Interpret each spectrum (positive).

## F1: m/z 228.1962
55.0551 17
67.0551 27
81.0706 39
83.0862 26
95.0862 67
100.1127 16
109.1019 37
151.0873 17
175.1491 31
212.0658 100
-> C13H26NO2+; most likely C13H22O2 as [M+NH4]+. No structure assigned. Retention time: 1086 s.
Fragment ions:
  55.0551 = C4H7+
  67.0551 = C5H7+
  81.0706 = C6H9+
  83.0862 = C6H11+
  95.0862 = C7H11+
  109.1019 = C8H13+
  175.1491 = C13H19+ (2 H2O + NH3 lost)

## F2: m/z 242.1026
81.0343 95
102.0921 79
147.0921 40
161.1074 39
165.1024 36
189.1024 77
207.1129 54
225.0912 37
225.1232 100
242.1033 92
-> Ion formula probably C11H16NO5+. The call may need more than this one scan. Some main peaks are unassigned, so the spectrum may be mixed. Retention time: 1079 s.

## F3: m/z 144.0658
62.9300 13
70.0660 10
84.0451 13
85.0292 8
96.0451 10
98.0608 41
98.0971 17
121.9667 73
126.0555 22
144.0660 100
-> Composition C6H10NO3+; not identified further. Retention time: 1085 s.
Fragment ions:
  70.0660 = C4H8N+ (C2H2O3 lost)
  84.0451 = C4H6NO+ (C2H4O2 lost)
  85.0292 = C4H5O2+ (C2H5NO lost)
  96.0451 = C5H6NO+ (CH4O2 lost)
  98.0608 = C5H8NO+ (CH2O2 lost)
  126.0555 = C6H8NO2+ (H2O lost)
  144.0660 = C6H10NO3+ precursor

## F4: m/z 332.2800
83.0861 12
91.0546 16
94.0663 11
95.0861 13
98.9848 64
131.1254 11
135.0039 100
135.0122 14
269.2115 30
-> Ion formula probably C18H38NO4+. The call may need more than this one scan. Some main peaks are unassigned, so the spectrum may be mixed. Retention time: 1094 s.

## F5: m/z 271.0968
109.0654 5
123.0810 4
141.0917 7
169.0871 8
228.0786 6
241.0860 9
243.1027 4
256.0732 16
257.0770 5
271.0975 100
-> C16H15O4+; most likely C16H14O4 as [M+H]+. No structure assigned. Retention time: 1106 s.

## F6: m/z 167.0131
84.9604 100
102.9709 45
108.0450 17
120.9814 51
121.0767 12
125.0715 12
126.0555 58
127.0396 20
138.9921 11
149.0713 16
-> Likely calcium adduct ion: CaC5H7N2O2+. Retention time: 1092 s.

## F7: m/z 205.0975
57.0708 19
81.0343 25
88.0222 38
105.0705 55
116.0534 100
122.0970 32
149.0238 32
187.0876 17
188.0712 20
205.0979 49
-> Ion formula probably C11H13N2O2+. Retention time: 1101 s.
Fragment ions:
  57.0708 = C4H9+
  81.0343 = C5H5O+
  105.0705 = C8H9+
  122.0970 = C8H12N+ (C3HNO2 lost)
  187.0876 = C11H11N2O+ (H2O lost)
  188.0712 = C11H10NO2+ (NH3 lost)
  205.0979 = C11H13N2O2+ precursor

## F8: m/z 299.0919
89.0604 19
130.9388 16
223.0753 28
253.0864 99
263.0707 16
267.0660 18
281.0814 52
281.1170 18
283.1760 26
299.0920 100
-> C17H15O5+; most likely C17H14O5 as [M+H]+. No structure assigned. Retention time: 1089 s.
Fragment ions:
  253.0864 = C16H13O3+ (CH2O2 lost)
  263.0707 = C17H11O3+ (2 H2O lost)
  267.0660 = C16H11O4+ (CH4O lost)
  281.0814 = C17H13O4+ (H2O lost)
  299.0920 = C17H15O5+ precursor

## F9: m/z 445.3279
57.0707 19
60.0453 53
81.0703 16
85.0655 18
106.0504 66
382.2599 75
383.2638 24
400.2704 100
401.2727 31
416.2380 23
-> C23H45N2O6+; most likely C23H41NO6 as [M+NH4]+. No structure assigned. Retention time: 1082 s.
Fragment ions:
  57.0707 = C4H9+
  60.0453 = C2H6NO+
  81.0703 = C6H9+
  85.0655 = C5H9O+
  106.0504 = C3H8NO3+
  382.2599 = C21H36NO5+ (C2H9NO lost)
  400.2704 = C21H38NO6+ (C2H7N lost)

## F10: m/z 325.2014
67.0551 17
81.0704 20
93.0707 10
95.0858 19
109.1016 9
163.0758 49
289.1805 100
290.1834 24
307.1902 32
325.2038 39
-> C18H29O5+; most likely C18H28O5 as [M+H]+. No structure assigned. Retention time: 1093 s.
Fragment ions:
  67.0551 = C5H7+
  81.0704 = C6H9+
  93.0707 = C7H9+
  95.0858 = C7H11+
  109.1016 = C8H13+
  163.0758 = C10H11O2+
  289.1805 = C18H25O3+ (2 H2O lost)
  325.2038 = C18H29O5+ precursor

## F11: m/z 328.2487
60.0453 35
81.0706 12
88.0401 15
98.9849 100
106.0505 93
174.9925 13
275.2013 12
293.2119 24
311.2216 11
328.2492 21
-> C18H34NO4+; most likely C18H33NO4 as [M+H]+. No structure assigned. Likely class: Carboxylic acids and derivatives. Retention time: 1095 s.
Fragment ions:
  60.0453 = C2H6NO+
  81.0706 = C6H9+
  88.0401 = C3H6NO2+
  106.0505 = C3H8NO3+
  275.2013 = C18H27O2+ (2 H2O + NH3 lost)
  293.2119 = C18H29O3+ (H2O + NH3 lost)
  328.2492 = C18H34NO4+ precursor

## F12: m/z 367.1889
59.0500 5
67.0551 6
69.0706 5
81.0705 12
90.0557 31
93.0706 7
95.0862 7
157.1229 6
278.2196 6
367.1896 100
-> Composition C18H32KO5+; not identified further. Another ion of the same compound would help confirm this. Retention time: 1079 s.
Fragment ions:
  59.0500 = C3H7O+
  67.0551 = C5H7+
  69.0706 = C5H9+
  81.0705 = C6H9+
  93.0706 = C7H9+
  95.0862 = C7H11+
  157.1229 = C9H17O2+
  367.1896 = C18H32KO5+ precursor

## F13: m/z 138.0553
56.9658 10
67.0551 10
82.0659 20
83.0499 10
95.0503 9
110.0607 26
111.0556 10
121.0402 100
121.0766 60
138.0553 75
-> Ion formula probably C7H8NO2+. Some main peaks are unassigned, so the spectrum may be mixed. Retention time: 1087 s.

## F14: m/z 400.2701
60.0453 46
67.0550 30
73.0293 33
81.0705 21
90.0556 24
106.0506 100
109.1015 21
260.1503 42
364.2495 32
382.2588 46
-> C21H38NO6+; most likely C21H37NO6 as [M+H]+. No structure assigned. Retention time: 1088 s.
Fragment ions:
  60.0453 = C2H6NO+
  67.0550 = C5H7+
  73.0293 = C3H5O2+
  81.0705 = C6H9+
  90.0556 = C3H8NO2+
  106.0506 = C3H8NO3+
  109.1015 = C8H13+
  260.1503 = C12H22NO5+
  364.2495 = C21H34NO4+ (2 H2O lost)

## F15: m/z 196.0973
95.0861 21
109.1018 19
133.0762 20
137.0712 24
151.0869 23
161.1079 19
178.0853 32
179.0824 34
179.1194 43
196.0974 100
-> Ion formula probably C10H14NO3+. The call may need more than this one scan. Retention time: 1108 s.

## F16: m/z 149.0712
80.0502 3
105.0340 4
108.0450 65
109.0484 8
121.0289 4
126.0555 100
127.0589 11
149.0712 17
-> Ion formula probably C8H9N2O+. Some main peaks are unassigned, so the spectrum may be mixed. Retention time: 1081 s.

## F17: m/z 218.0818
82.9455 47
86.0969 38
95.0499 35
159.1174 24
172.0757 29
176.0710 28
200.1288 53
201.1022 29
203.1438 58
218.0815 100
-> Composition C12H12NO3+; not identified further. Another ion of the same compound would help confirm this. Retention time: 1102 s.

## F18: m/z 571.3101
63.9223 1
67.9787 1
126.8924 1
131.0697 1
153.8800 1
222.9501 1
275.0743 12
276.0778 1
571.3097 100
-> Ion formula probably C27H48NaO11+. A better scan would help confirm this. Retention time: 1084 s.
Fragment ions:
  275.0743 = C9H16NaO8+
  571.3097 = C27H48NaO11+ precursor

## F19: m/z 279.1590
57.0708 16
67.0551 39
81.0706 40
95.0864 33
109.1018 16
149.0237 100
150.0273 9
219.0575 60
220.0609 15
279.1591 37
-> Tentatively Dibutyl phthalate, CCCCOC(=O)c1ccccc1C(=O)OCCCC or a related isomer (C16H22O4, [M+H]+). Likely class: Benzene and substituted derivatives. A better scan would help confirm this. Retention time: 1082 s.
Ranked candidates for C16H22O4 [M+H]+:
  0.56 Dibutyl phthalate, CCCCOC(=O)c1ccccc1C(=O)OCCCC
  0.05 Diisobutyl phthalate, CC(C)COC(=O)c1ccccc1C(=O)OCC(C)C
  0.39 none of these
Fragment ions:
  57.0708 = C4H9+
  67.0551 = C5H7+
  81.0706 = C6H9+
  95.0864 = C7H11+
  109.1018 = C8H13+
  149.0237 = C8H5O3+
  279.1591 = C16H23O4+ precursor

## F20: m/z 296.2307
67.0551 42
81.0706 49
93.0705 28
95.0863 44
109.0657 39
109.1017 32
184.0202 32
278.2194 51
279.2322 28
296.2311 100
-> Composition C18H31O3+; not identified further. What was isolated is the M+1 isotope of that ion. Retention time: 1085 s.

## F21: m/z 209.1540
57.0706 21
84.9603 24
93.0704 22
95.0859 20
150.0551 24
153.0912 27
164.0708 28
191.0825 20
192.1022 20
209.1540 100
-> Composition C13H21O2+; not identified further. Retention time: 1108 s.

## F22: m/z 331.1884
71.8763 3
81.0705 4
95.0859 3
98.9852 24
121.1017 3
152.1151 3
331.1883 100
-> C18H28NaO4+; most likely C18H28O4 as [M+Na]+. No structure assigned. Retention time: 1097 s.
Ranked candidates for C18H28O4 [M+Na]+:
  0.43 5-O-Methylembelin, CCCCCCCCCCCC1=C(O)C(=O)C=C(OC)C1=O
  0.03 4-hydroxy-6-(4-methyl-2-oxododecyl)pyran-2-one, CCCCCCCCC(C)CC(=O)Cc1cc(O)cc(=O)o1
  0.54 none of these
Fragment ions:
  81.0705 = C6H9+
  95.0859 = C7H11+
  121.1017 = C9H13+
  331.1883 = C18H28NaO4+ precursor

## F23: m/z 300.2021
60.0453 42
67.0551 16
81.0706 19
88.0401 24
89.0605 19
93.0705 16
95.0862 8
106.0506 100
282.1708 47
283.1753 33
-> Ion formula probably C12H30NO7+. A better scan would help confirm this. Retention time: 1092 s.
Fragment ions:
  67.0551 = C5H7+
  81.0706 = C6H9+
  89.0605 = C4H9O2+
  93.0705 = C7H9+
  95.0862 = C7H11+

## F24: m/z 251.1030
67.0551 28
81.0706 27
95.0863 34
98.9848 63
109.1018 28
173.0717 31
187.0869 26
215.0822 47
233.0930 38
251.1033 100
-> Composition C12H15N2O4+; not identified further. Another ion of the same compound would help confirm this. Retention time: 1093 s.
Fragment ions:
  67.0551 = C5H7+
  81.0706 = C6H9+
  95.0863 = C7H11+
  109.1018 = C8H13+
  173.0717 = C10H9N2O+ (C2H6O3 lost)
  187.0869 = C11H11N2O+ (CH2O2 + H2O lost)
  215.0822 = C12H11N2O2+ (2 H2O lost)
  233.0930 = C12H13N2O3+ (H2O lost)
  251.1033 = C12H15N2O4+ precursor

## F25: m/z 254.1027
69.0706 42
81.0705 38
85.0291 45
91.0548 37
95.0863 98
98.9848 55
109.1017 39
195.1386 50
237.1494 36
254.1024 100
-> Ion formula probably C12H16NO5+. Retention time: 1092 s.
Fragment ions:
  69.0706 = C5H9+
  81.0705 = C6H9+
  85.0291 = C4H5O2+
  91.0548 = C7H7+
  95.0863 = C7H11+
  109.1017 = C8H13+
  254.1024 = C12H16NO5+ precursor

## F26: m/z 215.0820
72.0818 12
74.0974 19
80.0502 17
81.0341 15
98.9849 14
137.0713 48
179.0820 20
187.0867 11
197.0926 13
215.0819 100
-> Composition C12H11N2O2+; not identified further. Retention time: 1091 s.

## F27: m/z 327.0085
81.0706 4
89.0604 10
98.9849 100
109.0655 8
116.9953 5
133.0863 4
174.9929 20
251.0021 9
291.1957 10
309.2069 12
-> C9H19Cl3O4P+; most likely C9H18Cl3O4P as [M+H]+. No structure assigned. Retention time: 1110 s.

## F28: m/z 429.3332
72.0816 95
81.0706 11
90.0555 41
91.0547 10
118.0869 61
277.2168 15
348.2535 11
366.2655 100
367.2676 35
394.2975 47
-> C23H45N2O5+; most likely C23H41NO5 as [M+NH4]+. No structure assigned. Likely class: Carboxylic acids and derivatives. Retention time: 1084 s.
Fragment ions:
  72.0816 = C4H10N+
  81.0706 = C6H9+
  90.0555 = C3H8NO2+
  91.0547 = C7H7+
  118.0869 = C5H12NO2+
  366.2655 = C21H36NO4+ (C2H9NO lost)
  394.2975 = C23H40NO4+ (H2O + NH3 lost)

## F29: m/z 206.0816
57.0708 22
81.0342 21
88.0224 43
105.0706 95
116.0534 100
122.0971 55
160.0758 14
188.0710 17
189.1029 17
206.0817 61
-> Composition C11H12NO3+; not identified further. Retention time: 1099 s.
Fragment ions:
  81.0342 = C5H5O+
  105.0706 = C8H9+
  122.0971 = C8H12N+ (C3O3 lost)
  160.0758 = C10H10NO+ (CH2O2 lost)
  188.0710 = C11H10NO2+ (H2O lost)
  206.0817 = C11H12NO3+ precursor

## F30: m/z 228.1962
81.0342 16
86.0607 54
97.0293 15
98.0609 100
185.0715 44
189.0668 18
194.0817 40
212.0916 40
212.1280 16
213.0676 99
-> C13H26NO2+; most likely C13H25NO2 as [M+H]+. No structure assigned. Some main peaks are unassigned, so the spectrum may be mixed. Retention time: 1087 s.

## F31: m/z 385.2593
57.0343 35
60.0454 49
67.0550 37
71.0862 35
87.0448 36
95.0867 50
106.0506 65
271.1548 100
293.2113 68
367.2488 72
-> C21H37O6+; most likely C21H36O6 as [M+H]+. No structure assigned. Retention time: 1109 s.
Fragment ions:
  57.0343 = C3H5O+
  67.0550 = C5H7+
  71.0862 = C5H11+
  87.0448 = C4H7O2+
  95.0867 = C7H11+
  271.1548 = C14H23O5+
  367.2488 = C21H35O5+ (H2O lost)

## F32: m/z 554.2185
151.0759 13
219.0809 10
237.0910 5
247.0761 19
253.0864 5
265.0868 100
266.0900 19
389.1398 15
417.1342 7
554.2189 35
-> Ion formula probably C33H32NO7+. A better scan would help confirm this. Retention time: 1085 s.
Fragment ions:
  151.0759 = C9H11O2+
  219.0809 = C16H11O+
  247.0761 = C17H11O2+
  253.0864 = C16H13O3+
  265.0868 = C17H13O3+
  389.1398 = C24H21O5+
  417.1342 = C25H21O6+
  554.2189 = C33H32NO7+ precursor

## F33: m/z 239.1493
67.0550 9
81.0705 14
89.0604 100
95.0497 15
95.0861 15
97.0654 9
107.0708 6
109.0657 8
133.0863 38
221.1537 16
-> [M+H]+ of C10H22O6, probably pentaethylene glycol, OCCOCCOCCOCCOCCO. Retention time: 1093 s.
Ranked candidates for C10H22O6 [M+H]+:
  0.75 pentaethylene glycol, OCCOCCOCCOCCOCCO
  0.25 none of these
Fragment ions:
  67.0550 = C5H7+
  81.0705 = C6H9+
  89.0604 = C4H9O2+ (*CCOCCO)
  95.0497 = C6H7O+
  95.0861 = C7H11+
  97.0654 = C6H9O+
  107.0708 = C4H11O3+ (*OCCOCCO)
  109.0657 = C7H9O+
  133.0863 = C6H13O3+ (*CCOCCOCCO)

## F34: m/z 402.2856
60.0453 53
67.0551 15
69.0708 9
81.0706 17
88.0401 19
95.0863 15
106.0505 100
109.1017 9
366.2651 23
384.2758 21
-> C21H40NO6+; most likely C21H39NO6 as [M+H]+. No structure assigned. Retention time: 1106 s.
Fragment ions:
  60.0453 = C2H6NO+
  67.0551 = C5H7+
  69.0708 = C5H9+
  81.0706 = C6H9+
  88.0401 = C3H6NO2+
  95.0863 = C7H11+
  106.0505 = C3H8NO3+
  109.1017 = C8H13+
  366.2651 = C21H36NO4+ (2 H2O lost)
  384.2758 = C21H38NO5+ (H2O lost)

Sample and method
Species: Cyrtopodium glutiniferum
MS platform: Q Exactive Plus
Preparation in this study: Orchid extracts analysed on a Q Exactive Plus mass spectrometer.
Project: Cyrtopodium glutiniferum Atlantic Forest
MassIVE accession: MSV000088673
